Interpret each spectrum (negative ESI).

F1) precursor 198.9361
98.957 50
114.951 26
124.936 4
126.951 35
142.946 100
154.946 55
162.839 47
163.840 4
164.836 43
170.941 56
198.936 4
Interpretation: Reads as inorganic or metal-containing ion. Elutes at 0.3 min. CE 30.

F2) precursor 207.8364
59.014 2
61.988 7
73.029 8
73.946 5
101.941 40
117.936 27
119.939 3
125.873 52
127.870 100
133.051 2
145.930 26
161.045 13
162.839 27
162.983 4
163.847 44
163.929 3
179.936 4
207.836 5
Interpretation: Reads as inorganic or metal-containing ion. The spectrum may be mixed. Elutes at 0.3 min. CE 30.

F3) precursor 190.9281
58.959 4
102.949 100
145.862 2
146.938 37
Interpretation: Reads as inorganic or metal-containing ion. Elutes at 0.3 min. CE 30.

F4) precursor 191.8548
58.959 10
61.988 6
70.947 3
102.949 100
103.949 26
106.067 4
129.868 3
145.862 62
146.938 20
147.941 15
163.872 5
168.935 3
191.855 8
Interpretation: Reads as inorganic or metal-containing ion. Elutes at 0.3 min. CE 30.

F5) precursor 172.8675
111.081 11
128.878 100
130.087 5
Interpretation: Reads as inorganic or metal-containing ion. Elutes at 0.3 min. CE 30.

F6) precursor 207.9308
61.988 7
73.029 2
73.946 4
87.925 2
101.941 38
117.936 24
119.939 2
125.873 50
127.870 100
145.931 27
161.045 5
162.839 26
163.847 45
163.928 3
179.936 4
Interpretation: Reads as inorganic or metal-containing ion. The spectrum may be mixed. Elutes at 0.3 min. CE 30.

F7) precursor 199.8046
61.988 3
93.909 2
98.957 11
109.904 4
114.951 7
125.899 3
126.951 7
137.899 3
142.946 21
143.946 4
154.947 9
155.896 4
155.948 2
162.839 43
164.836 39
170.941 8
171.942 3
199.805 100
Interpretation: Reads as inorganic or metal-containing ion. Elutes at 0.3 min. CE 30.

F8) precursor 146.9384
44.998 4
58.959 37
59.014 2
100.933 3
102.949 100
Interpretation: Likely iron adduct ion: FeC2H3O4-. Elutes at 0.3 min. CE 30.

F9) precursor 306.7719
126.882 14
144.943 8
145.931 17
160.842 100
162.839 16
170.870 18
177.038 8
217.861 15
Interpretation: Reads as inorganic or metal-containing ion. Elutes at 0.3 min. CE 30.

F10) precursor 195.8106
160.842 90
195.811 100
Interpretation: Reads as inorganic or metal-containing ion. This scan alone may not settle the call. Elutes at 0.3 min. CE 30.

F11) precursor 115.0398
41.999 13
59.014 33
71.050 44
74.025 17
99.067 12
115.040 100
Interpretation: Ion C5H7O3-, likely [M-H]- of C5H8O3; structure open. Elutes at 0.3 min. CE 30.
Peaks:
m/z 59.014 C2H3O2-
m/z 71.050 C4H7O-
m/z 115.040 C5H7O3- (precursor)
Structure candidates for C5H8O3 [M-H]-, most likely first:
4-hydroxypent-2-enoic acid, CC(O)C=CC(=O)O, p=28%
5-oxopentanoate, O=CCCCC(=O)O, p=14%
alpha-Ketoisovaleric acid, CC(C)C(=O)C(=O)O, p=4%
not listed, p=54%

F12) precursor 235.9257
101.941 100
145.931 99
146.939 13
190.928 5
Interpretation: Reads as inorganic or metal-containing ion. Elutes at 0.3 min. CE 30.

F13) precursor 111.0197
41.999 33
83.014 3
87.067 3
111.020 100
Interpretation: Ion C4H3N2O2-, likely [M-H]- of C4H4N2O2; structure open. Elutes at 0.3 min. CE 30.
Peaks:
m/z 41.999 CNO-
m/z 111.020 C4H3N2O2- (precursor)

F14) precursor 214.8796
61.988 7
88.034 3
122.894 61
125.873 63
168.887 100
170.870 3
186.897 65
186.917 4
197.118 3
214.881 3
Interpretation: Reads as inorganic or metal-containing ion. Elutes at 0.3 min. CE 30.

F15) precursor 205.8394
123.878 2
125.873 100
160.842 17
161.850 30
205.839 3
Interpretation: Reads as inorganic or metal-containing ion. Elutes at 0.3 min. CE 30.

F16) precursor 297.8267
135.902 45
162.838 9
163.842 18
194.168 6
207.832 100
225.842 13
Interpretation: Reads as inorganic or metal-containing ion. Elutes at 0.3 min. CE 30.

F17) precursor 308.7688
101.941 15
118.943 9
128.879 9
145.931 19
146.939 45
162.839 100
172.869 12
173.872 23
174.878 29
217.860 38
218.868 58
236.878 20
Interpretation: Reads as inorganic or metal-containing ion. The spectrum may be mixed. Elutes at 0.3 min. CE 30.

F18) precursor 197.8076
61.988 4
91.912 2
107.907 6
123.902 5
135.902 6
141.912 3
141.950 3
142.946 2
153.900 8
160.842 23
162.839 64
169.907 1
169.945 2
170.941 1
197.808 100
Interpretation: Reads as inorganic or metal-containing ion. This scan alone may not settle the call. Elutes at 0.3 min. CE 30.

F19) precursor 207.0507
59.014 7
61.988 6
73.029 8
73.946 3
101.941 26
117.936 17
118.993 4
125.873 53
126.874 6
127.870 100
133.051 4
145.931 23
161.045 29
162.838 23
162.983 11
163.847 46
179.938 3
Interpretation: The ion is C7H11O7-. Some main peaks are unassigned, so the spectrum may be mixed. The spectrum may be mixed. Elutes at 0.3 min. CE 30.

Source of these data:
Organism or sample type: Mus musculus
MS platform: Thermo Orbitrap Exploris 120
Time: 8 weeks
Dose: 12 mg/kg
Treatment: sodium fluoride (gavage)
Strain: C57BL/6J
Material: ileal contents
Extract: 80% methanol-water
Project: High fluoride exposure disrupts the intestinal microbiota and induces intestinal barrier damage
